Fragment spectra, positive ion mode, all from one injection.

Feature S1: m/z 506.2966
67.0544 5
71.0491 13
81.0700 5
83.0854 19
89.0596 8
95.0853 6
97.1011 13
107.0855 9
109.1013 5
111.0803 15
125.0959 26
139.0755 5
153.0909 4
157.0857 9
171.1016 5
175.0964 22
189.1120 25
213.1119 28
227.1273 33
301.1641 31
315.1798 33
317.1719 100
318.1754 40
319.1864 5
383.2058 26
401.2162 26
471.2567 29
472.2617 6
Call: By mass alone: 157.0857 C8H13O3+, 125.0959 C8H13O+, 111.0803 C7H11O+, 109.1013 C8H13+, 107.0855 C8H11+, 97.1011 C7H13+, 95.0853 C7H11+, 89.0596 C4H9O2+, 83.0854 C6H11+, 81.0700 C6H9+, 71.0491 C4H7O+. Formula: undetermined. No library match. Retention time: 5.7 min.

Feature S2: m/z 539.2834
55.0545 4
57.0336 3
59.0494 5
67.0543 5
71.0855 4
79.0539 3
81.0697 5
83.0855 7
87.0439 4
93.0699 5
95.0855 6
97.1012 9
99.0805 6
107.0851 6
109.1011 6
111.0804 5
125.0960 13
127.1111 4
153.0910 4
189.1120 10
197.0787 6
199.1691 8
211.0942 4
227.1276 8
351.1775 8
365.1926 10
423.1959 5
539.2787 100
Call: By mass alone: 153.0910 C9H13O2+, 125.0960 C8H13O+, 111.0804 C7H11O+, 109.1011 C8H13+, 107.0851 C8H11+, 99.0805 C6H11O+, 97.1012 C7H13+, 95.0855 C7H11+, 93.0699 C7H9+, 87.0439 C4H7O2+, 83.0855 C6H11+, 81.0697 C6H9+, 79.0539 C6H7+, 71.0855 C5H11+, 67.0543 C5H7+, 59.0494 C3H7O+, 57.0336 C3H5O+, 55.0545 C4H7+. Formula: undetermined. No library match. Retention time: 6.3 min.

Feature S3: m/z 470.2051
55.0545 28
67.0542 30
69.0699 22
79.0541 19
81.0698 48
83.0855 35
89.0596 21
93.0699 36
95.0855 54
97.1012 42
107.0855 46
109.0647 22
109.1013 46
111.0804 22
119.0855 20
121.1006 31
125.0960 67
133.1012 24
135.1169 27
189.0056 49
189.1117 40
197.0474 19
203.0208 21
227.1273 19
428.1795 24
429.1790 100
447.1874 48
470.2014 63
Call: Tentative formulas, best first: C19H36NO10S+ 0.80. Under C19H36NO10S+: fragments: 429.1790 C17H33O10S+, 227.1273 C12H19O4+, 197.0474 C6H13O5S+, 189.1117 C9H17O4+, 135.1169 C10H15+, 133.1012 C10H13+, 125.0960 C8H13O+, 121.1006 C9H13+, 119.0855 C9H11+, 111.0804 C7H11O+, 109.1013 C8H13+, 109.0647 C7H9O+, 107.0855 C8H11+, 97.1012 C7H13+, 95.0855 C7H11+, 93.0699 C7H9+, 89.0596 C4H9O2+, 83.0855 C6H11+, 81.0698 C6H9+, 79.0541 C6H7+, 69.0699 C5H9+, 67.0542 C5H7+, 55.0545 C4H7+. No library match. Retention time: 6.3 min.

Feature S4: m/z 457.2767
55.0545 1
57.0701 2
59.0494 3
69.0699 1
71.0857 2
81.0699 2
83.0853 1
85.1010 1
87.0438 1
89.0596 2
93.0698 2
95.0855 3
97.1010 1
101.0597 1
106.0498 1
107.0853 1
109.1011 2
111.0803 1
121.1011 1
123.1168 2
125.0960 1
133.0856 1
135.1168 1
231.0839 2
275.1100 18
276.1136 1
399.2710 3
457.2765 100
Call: By mass alone: 135.1168 C10H15+, 133.0856 C6H13O3+, 125.0960 C8H13O+, 123.1168 C9H15+, 121.1011 C9H13+, 109.1011 C8H13+, 107.0853 C8H11+, 106.0498 C3H8NO3+, 101.0597 C5H9O2+, 97.1010 C7H13+, 95.0855 C7H11+, 93.0698 C7H9+, 89.0596 C4H9O2+, 85.1010 C6H13+, 83.0853 C6H11+, 81.0699 C6H9+, 71.0857 C5H11+, 69.0699 C5H9+, 59.0494 C3H7O+, 57.0701 C4H9+, 55.0545 C4H7+. Tentative formulas, best first: C28H41O3S+ 0.28. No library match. Retention time: 7.0 min.

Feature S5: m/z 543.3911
55.0545 17 C4H7+
57.0702 30 C4H9+
59.0494 52 C3H7O+
67.0543 30 C5H7+
69.0699 20 C5H9+
71.0856 25 C5H11+
81.0699 60 C6H9+
83.0855 35 C6H11+
87.0440 18 C4H7O2+
89.0596 53
95.0855 52 C7H11+
97.1011 65 C7H13+
107.0856 27 C8H11+
109.1012 33 C8H13+
121.1012 20 C9H13+
123.1165 17 C9H15+
125.0959 59 C8H13O+
133.0855 23
133.1010 18 C10H13+
189.1119 50 C9H17O4+
227.1275 100 C12H19O4+
245.1380 46 C12H21O5+
245.2256 21 C18H29+
263.2370 23 C18H31O+
283.2622 20 C18H35O2+
502.2397 17
507.3696 23
525.3778 40 C30H53O7+
Call: Best ion formula, uncertain: C30H55O8+. Retention time: 7.8 min.

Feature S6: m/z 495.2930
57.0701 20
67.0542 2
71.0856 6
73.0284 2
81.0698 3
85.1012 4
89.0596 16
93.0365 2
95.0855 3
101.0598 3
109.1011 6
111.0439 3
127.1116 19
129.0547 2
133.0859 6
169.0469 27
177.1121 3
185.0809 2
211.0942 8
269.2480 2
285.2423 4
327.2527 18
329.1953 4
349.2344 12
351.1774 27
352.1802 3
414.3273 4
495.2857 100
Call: Mass differences fit C6H10O4 to 349.2344. By mass alone: 133.0859 C6H13O3+, 129.0547 C6H9O3+, 127.1116 C8H15O+, 111.0439 C6H7O2+, 109.1011 C8H13+, 101.0598 C5H9O2+, 95.0855 C7H11+, 89.0596 C4H9O2+, 85.1012 C6H13+, 81.0698 C6H9+, 73.0284 C3H5O2+, 71.0856 C5H11+, 67.0542 C5H7+, 57.0701 C4H9+. Often a marker: 133.0859 (polyethylene glycol unit), 89.0596 (polyethylene glycol unit); isomers are possible. Tentative formulas, best first: C25H44NaO8+ 0.20. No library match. Retention time: 7.9 min.

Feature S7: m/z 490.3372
57.0701 51 C4H9+
67.0542 7 C5H7+
71.0856 7 C5H11+
81.0697 5 C6H9+
83.0855 5 C6H11+
89.0596 6 C4H9O2+
95.0854 7 C7H11+
97.1011 7 C7H13+
101.0596 10 C5H9O2+
109.1012 13 C8H13+
111.0439 18 C6H7O2+
113.0232 8 C5H5O3+
125.0960 6 C8H13O+
127.1116 51 C8H15O+
129.0544 13 C6H9O3+
147.0649 6 C6H11O4+
169.0855 5 C9H13O3+
185.0807 38 C9H13O4+
189.1121 8 C9H17O4+
201.1483 18 C11H21O3+
227.1274 13 C12H19O4+
245.1383 12 C12H21O5+
285.2420 19 C17H33O3+
327.2525 100 C19H35O4+
328.2556 11
329.1954 64 C17H29O6+
330.1990 7
455.3390 11
Call: Best ion formula, uncertain: C25H48NO8+. Retention time: 7.9 min.

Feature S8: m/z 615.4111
55.0545 12 C4H7+
57.0702 28 C4H9+
59.0494 38 C3H7O+
67.0543 16 C5H7+
69.0698 12 C5H9+
71.0856 22 C5H11+
81.0699 19 C6H9+
83.0854 27 C6H11+
85.1006 11 C6H13+
87.0440 16 C4H7O2+
89.0597 39 C4H9O2+
95.0856 24 C7H11+
97.1011 50 C7H13+
107.0856 19 C8H11+
109.1012 20 C8H13+
117.0911 12 C6H13O2+
125.0961 67 C8H13O+
133.0860 20 C6H13O3+
153.0912 13 C9H13O2+
171.1016 12 C9H15O3+
189.1121 75 C9H17O4+
227.1277 100 C12H19O4+
283.2638 14 C18H35O2+
311.2934 12 C20H39O2+
397.2219 51 C21H33O7+
415.2327 35 C21H35O8+
427.3051 49 C24H43O6+
597.4009 22 C33H57O9+
Call: Best ion formula, uncertain: C33H59O10+. Retention time: 8.1 min.

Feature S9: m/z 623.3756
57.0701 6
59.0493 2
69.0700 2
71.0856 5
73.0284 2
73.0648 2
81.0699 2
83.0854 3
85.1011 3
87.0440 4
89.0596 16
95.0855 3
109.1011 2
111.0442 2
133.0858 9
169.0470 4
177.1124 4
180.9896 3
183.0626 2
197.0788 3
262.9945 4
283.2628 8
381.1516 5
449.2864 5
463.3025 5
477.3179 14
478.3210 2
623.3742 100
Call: Mass differences fit C6H10O4 to 477.3179. By mass alone: 133.0858 C6H13O3+, 111.0442 C6H7O2+, 109.1011 C8H13+, 95.0855 C7H11+, 89.0596 C4H9O2+, 87.0440 C4H7O2+, 85.1011 C6H13+, 83.0854 C6H11+, 81.0699 C6H9+, 73.0648 C4H9O+, 73.0284 C3H5O2+, 71.0856 C5H11+, 69.0700 C5H9+, 59.0493 C3H7O+, 57.0701 C4H9+. Often a marker: 133.0858 (polyethylene glycol unit), 89.0596 (polyethylene glycol unit); isomers are possible. Tentative formulas, best first: C32H56NaO10+ 0.32. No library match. Retention time: 8.3 min.

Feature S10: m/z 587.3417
55.0545 10 C4H7+
57.0702 14 C4H9+
59.0493 9 C3H7O+
67.0543 24 C5H7+
71.0856 14 C5H11+
81.0698 11 C6H9+
83.0854 21 C6H11+
87.0440 12 C4H7O2+
89.0596 31 C4H9O2+
95.0855 12 C7H11+
97.1012 37 C7H13+
107.0853 11 C8H11+
109.1011 34 C8H13+
125.0960 66 C8H13O+
133.0858 16 C6H13O3+
153.0907 10 C9H13O2+
169.0469 14
171.1014 11 C9H15O3+
173.1173 12 C9H17O3+
189.1120 72 C9H17O4+
227.1276 100 C12H19O4+
381.2269 14 C21H33O6+
397.2220 29 C21H33O7+
399.2374 53 C21H35O7+
415.2326 29 C21H35O8+
524.3799 9
551.3215 10 C30H47O9+
569.3301 23 C30H49O10+
Call: Best ion formula, uncertain: C30H51O11+. Retention time: 8.5 min.

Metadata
Source given for the study: built environment
Acquired on: Q Exactive
Study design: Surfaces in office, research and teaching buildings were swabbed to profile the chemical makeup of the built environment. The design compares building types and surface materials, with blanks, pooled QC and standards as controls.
Sample metadata: material: metal surface swab; method: C18 positive ESI Q Exactive Plus; setting: research building; surface location: door_handle_lab; extract: 50% ethanol
Dataset: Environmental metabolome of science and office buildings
